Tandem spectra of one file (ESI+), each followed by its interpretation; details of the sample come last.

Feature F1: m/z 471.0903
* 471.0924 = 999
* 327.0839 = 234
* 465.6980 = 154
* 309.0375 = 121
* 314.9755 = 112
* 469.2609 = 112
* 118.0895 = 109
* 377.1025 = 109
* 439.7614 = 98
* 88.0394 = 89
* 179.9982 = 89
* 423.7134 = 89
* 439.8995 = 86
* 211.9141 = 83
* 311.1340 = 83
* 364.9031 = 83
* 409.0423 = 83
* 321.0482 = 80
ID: Mass differences fit C6H10O5 to 309.0375. By mass alone: 88.0394 C3H6NO2+. tR 3.0 min.

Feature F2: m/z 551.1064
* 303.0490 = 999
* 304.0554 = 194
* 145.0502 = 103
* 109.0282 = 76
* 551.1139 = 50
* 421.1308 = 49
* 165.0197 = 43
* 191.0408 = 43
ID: C24H23O15+; most likely C24H22O15 as [M+H]+. No structure assigned. tR 2.9 min.

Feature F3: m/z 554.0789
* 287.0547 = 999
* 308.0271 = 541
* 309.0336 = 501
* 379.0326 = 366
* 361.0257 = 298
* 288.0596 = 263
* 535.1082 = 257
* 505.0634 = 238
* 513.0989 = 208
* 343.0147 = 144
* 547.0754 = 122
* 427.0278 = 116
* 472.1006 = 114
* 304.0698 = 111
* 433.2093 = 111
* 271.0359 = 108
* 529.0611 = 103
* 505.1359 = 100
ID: Ranked ion formulas (unconfirmed): C14H26N3O16P2+ 0.09. tR 3.1 min.

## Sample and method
Species: Homo sapiens
Instrument: impact
Study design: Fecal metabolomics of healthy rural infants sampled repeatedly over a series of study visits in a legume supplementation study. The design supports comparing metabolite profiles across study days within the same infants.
Sample metadata: time: day 24; method: C18 reverse phase, ESI positive, Maxis Impact HD; material: feces; extract: ethanol-water (9:1); clinical group: healthy
Dataset: Malawi Legume Study
Tags: Stool, metabolomics
Repository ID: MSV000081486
